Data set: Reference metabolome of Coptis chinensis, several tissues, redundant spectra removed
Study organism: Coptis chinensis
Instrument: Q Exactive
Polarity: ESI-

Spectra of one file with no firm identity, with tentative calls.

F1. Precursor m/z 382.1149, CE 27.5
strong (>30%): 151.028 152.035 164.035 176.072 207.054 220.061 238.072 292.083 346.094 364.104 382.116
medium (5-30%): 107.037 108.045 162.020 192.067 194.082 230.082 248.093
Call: C17H20NO9-; most likely C17H21NO9 as [M-H]-. No structure assigned. Estimated probability 0.83.
Peak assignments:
  107.037 C6H5NO-•
  108.045 C6H6NO-
  151.028 C7H5NO3-•
  152.035 C7H6NO3-
  164.035 C8H6NO3-
  176.072 C10H10NO2-
  192.067 C10H10NO3-
  194.082 C10H12NO3-
  207.054 C10H9NO4-•
  220.061 C11H10NO4-
  230.082 C13H12NO3-
  238.072 C11H12NO5-
  248.093 C13H14NO4-
  292.083 C14H14NO6-
  346.094 C17H16NO7-
  364.104 C17H18NO8-
  382.116 C17H20NO9- (precursor)

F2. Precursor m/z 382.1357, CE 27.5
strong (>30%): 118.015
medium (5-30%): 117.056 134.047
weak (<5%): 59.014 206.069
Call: Low-mass fragments fit 134.047 C5H4N5-, 117.056 C5H9O3-.

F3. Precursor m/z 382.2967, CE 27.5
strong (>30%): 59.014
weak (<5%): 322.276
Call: C22H40NO4-; most likely C22H41NO4 as [M-H]-. No structure assigned. Estimated probability 0.86.
Peak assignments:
  59.014 C2H3O2-
  322.276 C20H36NO2-

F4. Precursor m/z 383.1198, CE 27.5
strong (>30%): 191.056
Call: Tentative composition C14H23O12-. Estimated probability 0.66.
Peak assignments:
  191.056 C7H11O6-

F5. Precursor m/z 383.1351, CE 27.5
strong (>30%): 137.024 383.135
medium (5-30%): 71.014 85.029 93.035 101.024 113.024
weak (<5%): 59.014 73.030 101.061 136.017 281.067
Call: [M-H]- of C18H24O9; a weak lead is CC(=CCO)COC1OC(COC(=O)c2ccc(O)cc2)C(O)C(O)C1O or something close to it. Estimated probability 0.50.
Peak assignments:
  71.014 C3H3O2-
  73.030 C3H5O2-
  85.029 C4H5O2-
  93.035 C6H5O-
  101.024 C4H5O3-
  101.061 C5H9O2-
  113.024 C5H5O3-
  137.024 C7H5O3-
  383.135 C18H23O9- (precursor)

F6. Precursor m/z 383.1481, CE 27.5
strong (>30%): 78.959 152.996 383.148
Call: A weak lead: LPA 12:1;O2, C15H29O9P, [M-H]-. Estimated probability 0.60.
Peak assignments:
  78.959 O3P-
  152.996 C3H6O5P-
  383.148 C15H28O9P- (precursor)

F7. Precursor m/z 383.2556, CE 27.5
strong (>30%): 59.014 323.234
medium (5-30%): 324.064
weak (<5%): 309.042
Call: Tentative composition C20H35N2O5-. Estimated probability 0.82.
Peak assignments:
  59.014 C2H3O2-
  323.234 C18H31N2O3-

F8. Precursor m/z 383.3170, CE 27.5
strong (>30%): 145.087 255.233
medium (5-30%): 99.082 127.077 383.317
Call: C23H43O4-; most likely C23H44O4 as [M-H]-. No structure assigned. Likely class: Fatty Acyls. Estimated probability 1.00.
Peak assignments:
  99.082 C6H11O-
  127.077 C7H11O2-
  145.087 C7H13O3-
  255.233 C16H31O2-
  383.317 C23H43O4- (precursor)
Ranked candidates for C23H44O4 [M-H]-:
  CCCCCCCCCCCCCCCC(=O)OC(CCCCC)C(=O)O (in silico) (0.06)
  5-hexadecanoyloxyheptanoic acid, CCCCCCCCCCCCCCCC(=O)OC(CC)CCCC(=O)O (0.05)
  CCCCCCCCCCCCCCCC(=O)OCCCCCCC(=O)O (in silico) (0.03)
  other (0.86)

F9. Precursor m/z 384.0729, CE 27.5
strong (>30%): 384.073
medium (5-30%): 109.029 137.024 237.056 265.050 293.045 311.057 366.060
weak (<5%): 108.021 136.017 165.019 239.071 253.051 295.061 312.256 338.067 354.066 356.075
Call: Tentative composition C19H14NO8-. Estimated probability 0.81.
Peak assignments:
  108.021 C6H4O2-•
  109.029 C6H5O2-
  136.017 C7H4O3-•
  137.024 C7H5O3-
  165.019 C8H5O4-
  237.056 C15H9O3-
  239.071 C15H11O3-
  253.051 C15H9O4-
  265.050 C16H9O4-
  293.045 C17H9O5-
  295.061 C17H11O5-
  311.057 C17H11O6-
  338.067 C18H12NO6-
  384.073 C19H14NO8- (precursor)

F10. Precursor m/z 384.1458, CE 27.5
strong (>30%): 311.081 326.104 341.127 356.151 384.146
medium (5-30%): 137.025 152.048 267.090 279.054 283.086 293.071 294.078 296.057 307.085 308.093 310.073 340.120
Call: [M-H]- of C21H23NO6; probably Polycarpine, COc1cc2c(cc1OC)C(=Cc1ccc(OC)c(OC)c1O)N(C=O)CC2 or a near isomer. Estimated probability 0.80.
Peak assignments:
  137.025 C7H5O3-
  152.048 C8H8O3-•
  294.078 C17H12NO4-
  296.057 C16H10NO5-
  307.085 C18H13NO4-•
  308.093 C18H14NO4-
  310.073 C17H12NO5-
  311.081 C17H13NO5-•
  326.104 C18H16NO5-
  340.120 C19H18NO5-
  341.127 C19H19NO5-•
  356.151 C20H22NO5-
  384.146 C21H22NO6- (precursor)
Ranked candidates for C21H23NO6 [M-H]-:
  Polycarpine, COc1cc2c(cc1OC)C(=Cc1ccc(OC)c(OC)c1O)N(C=O)CC2 (0.20)
  Gloriosine, COc1cc2c(c(OC)c1OC)-c1ccc(OC)c(=O)cc1C(NC=O)CC2 (0.14)
  COC1=CC2C3=C(C(NC=O)CCc4cc(OC)c(OC)c(OC)c43)C2C1=O (0.06)
  other (0.60)

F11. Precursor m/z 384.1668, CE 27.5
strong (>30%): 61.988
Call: Tentative composition C18H26NO8-. Estimated probability 0.86.

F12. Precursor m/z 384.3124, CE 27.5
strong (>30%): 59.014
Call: Tentative composition C22H42NO4-. Estimated probability 0.77.
Peak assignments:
  59.014 C2H3O2-
Ranked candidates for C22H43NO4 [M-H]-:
  [(2R,3S)-2-acetamido-1-hydroxyoctadecan-3-yl] acetate, CCCCCCCCCCCCCCCC(OC(C)=O)C(CO)NC(C)=O (0.14)
  1,2-diacetylsphingosine, CCCCCCCCCCCCCCCC(O)C(COC(C)=O)NC(C)=O (0.05)
  other (0.81)

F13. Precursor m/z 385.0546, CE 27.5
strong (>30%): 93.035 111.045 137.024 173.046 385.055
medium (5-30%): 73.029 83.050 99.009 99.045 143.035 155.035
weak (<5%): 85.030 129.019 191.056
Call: Tentative formulas, best first: C12H18O12P- (93% of fragment height). Top candidate: [M-H]- of C12H19O12P. If C12H18O12P-: peaks explained: 191.056 C7H11O6-, 173.046 C7H9O5-, 155.035 C7H7O4-, 143.035 C6H7O4-, 137.024 C7H5O3-, 129.019 C5H5O4-, 111.045 C6H7O2-, 99.045 C5H7O2-, 99.009 C4H3O3-, 93.035 C6H5O-, 85.030 C4H5O2-, 83.050 C5H7O-, 73.029 C3H5O2-.

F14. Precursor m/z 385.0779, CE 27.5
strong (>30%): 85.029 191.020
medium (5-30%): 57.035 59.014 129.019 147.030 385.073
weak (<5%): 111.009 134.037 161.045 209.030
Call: Likely O-Feruloylgalactaric acid, COc1cc(C=CC(=O)OC(C(=O)O)C(O)C(O)C(O)C(=O)O)ccc1O (C16H18O11, [M-H]-). Estimated probability 0.82.
Peak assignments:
  57.035 C3H5O-
  59.014 C2H3O2- acetate or sugar cross-ring ion
  85.029 C4H5O2-
  129.019 C5H5O4-
  147.030 C5H7O5-
  191.020 C6H7O7- (*C(C(=O)O)C(O)C(O)C(O)C(=O)O)
  209.030 C6H9O8- (*OC(C(=O)O)C(O)C(O)C(O)C(=O)O)
Ranked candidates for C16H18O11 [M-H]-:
  O-Feruloylgalactaric acid, COc1cc(C=CC(=O)OC(C(=O)O)C(O)C(O)C(O)C(=O)O)ccc1O (0.82)
  other (0.18)

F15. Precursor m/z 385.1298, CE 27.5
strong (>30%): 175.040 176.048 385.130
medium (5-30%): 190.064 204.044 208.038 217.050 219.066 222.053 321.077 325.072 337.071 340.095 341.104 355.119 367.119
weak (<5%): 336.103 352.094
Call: [M-H]- of C21H22O7; a weak lead is COc1cc(C2Oc3c(OC)cc(C=CC=O)cc3C2CO)cc(OC)c1O or something close to it. Estimated probability 0.51.
Peak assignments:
  175.040 C10H7O3-
  176.048 C10H8O3-•
  190.064 C11H10O3-•
  204.044 C11H8O4-•
  208.038 C10H8O5-•
  217.050 C12H9O4-
  219.066 C12H11O4-
  222.053 C11H10O5-•
  321.077 C19H13O5-
  325.072 C18H13O6-
  337.071 C19H13O6-
  340.095 C19H16O6-•
  341.104 C19H17O6-
  355.119 C20H19O6-
  367.119 C21H19O6-
  385.130 C21H21O7- (precursor)
Ranked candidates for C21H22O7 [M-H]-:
  COc1cc(C2Oc3c(OC)cc(C=CC=O)cc3C2CO)cc(OC)c1O (0.28)
  other (0.72)

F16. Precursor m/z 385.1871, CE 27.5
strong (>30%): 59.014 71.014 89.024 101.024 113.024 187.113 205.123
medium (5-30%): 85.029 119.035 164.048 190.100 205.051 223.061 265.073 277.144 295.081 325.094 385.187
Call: C19H29O8-; most likely C19H30O8 as [M-H]-. No structure assigned. Estimated probability 0.78.
Peak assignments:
  59.014 C2H3O2-
  71.014 C3H3O2-
  85.029 C4H5O2-
  89.024 C3H5O3-
  101.024 C4H5O3-
  113.024 C5H5O3-
  119.035 C4H7O4-
  164.048 C9H8O3-•
  187.113 C13H15O-
  190.100 C12H14O2-•
  205.051 C11H9O4-
  205.123 C13H17O2-
  223.061 C11H11O5-
  277.144 C16H21O4-
  385.187 C19H29O8- (precursor)

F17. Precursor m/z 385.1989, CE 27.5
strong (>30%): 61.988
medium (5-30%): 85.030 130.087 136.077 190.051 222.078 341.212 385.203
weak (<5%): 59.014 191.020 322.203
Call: Tentative composition C18H29N2O7-. Estimated probability 0.53.
Peak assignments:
  59.014 C2H3O2-
  85.030 C4H5O2-
  130.087 C6H12NO2-
  136.077 C8H10NO-
  190.051 C10H8NO3-
  191.020 C6H7O7-
  222.078 C11H12NO4-

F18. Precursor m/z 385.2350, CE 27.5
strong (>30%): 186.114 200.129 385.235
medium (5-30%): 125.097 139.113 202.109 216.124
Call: Tentative formulas, best first: C19H33N2O6- (90% of fragment height). Top candidate: [M-H]- of C19H34N2O6. If C19H33N2O6-: assigned ions: 216.124 C10H18NO4-, 202.109 C9H16NO4-, 200.129 C10H18NO3-, 186.114 C9H16NO3-, 139.113 C9H15O-, 125.097 C8H13O-.

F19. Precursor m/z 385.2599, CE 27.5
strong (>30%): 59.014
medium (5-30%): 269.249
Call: Tentative composition C21H37O6-. Estimated probability 0.88.
Peak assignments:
  59.014 C2H3O2-
  269.249 C17H33O2-

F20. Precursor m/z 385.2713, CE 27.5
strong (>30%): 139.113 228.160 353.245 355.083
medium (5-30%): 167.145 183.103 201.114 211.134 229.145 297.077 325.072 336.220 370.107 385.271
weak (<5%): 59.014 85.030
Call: Mass differences fit CH4O to 353.245. Low-mass fragments fit 167.145 C11H19O-, 139.113 C9H15O-. Tentative formulas, best first: C20H37N2O5- (69% of fragment height).

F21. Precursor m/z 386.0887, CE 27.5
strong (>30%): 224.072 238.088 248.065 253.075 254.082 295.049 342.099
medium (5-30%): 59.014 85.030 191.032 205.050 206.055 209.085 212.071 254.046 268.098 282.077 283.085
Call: Tentative composition C19H16NO8-. Estimated probability 0.58.
Peak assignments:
  59.014 C2H3O2-
  85.030 C4H5O2-
  205.050 C11H9O4-
  209.085 C14H11NO-•
  224.072 C14H10NO2-
  238.088 C15H12NO2-
  253.075 C15H11NO3-•
  254.046 C14H8NO4-
  254.082 C15H12NO3-
  268.098 C16H14NO3-
  282.077 C16H12NO4-
  283.085 C16H13NO4-•
  295.049 C16H9NO5-•
  342.099 C18H16NO6-

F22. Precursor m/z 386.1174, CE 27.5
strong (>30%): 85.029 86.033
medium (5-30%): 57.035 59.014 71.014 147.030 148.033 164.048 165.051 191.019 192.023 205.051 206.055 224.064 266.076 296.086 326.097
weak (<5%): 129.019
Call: Mass differences fit C2H4O2 to 326.097, C6H12O6 to 206.055. Low-mass fragments fit 147.030 C5H7O5-, 85.029 C4H5O2-, 71.014 C3H3O2-, 59.014 C2H3O2-, 57.035 C3H5O-.

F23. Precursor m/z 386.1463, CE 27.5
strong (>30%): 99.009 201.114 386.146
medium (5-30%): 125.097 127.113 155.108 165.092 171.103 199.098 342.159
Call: Tentative formulas, best first: C17H24NO9- (92% of fragment height). Top candidate: [M-H]- of C17H25NO9. If C17H24NO9-: assigned ions: 201.114 C10H17O4-, 199.098 C10H15O4-, 171.103 C9H15O3-, 165.092 C10H13O2-, 155.108 C9H15O2-, 127.113 C8H15O-, 125.097 C8H13O-, 99.009 C4H3O3-.

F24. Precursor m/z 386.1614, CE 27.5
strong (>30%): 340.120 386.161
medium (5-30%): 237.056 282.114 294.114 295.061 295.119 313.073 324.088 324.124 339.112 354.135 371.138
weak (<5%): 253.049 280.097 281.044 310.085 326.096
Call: Tentative composition C21H24NO6-. Estimated probability 0.82.
Peak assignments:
  237.056 C15H9O3-
  280.097 C17H14NO3-
  282.114 C17H16NO3-
  294.114 C18H16NO3-
  295.119 C15H19O6-
  313.073 C17H13O6-
  324.088 C18H14NO5-
  324.124 C19H18NO4-
  339.112 C19H17NO5-•
  340.120 C19H18NO5-
  354.135 C20H20NO5-
  371.138 C20H21NO6-•
  386.161 C21H24NO6- (precursor)

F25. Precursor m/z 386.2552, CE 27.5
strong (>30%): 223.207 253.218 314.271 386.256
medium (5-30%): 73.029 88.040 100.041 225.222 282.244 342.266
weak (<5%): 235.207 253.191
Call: Tentative formulas, best first: C20H36NO6- (86% of fragment height). Top candidate: [M-H]- of C20H37NO6. If C20H36NO6-: peaks explained: 342.266 C19H36NO4-, 314.271 C18H36NO3-, 282.244 C17H32NO2-, 253.218 C16H29O2-, 225.222 C15H29O-, 223.207 C15H27O-, 100.041 C4H6NO2-, 88.040 C3H6NO2-, 73.029 C3H5O2-.
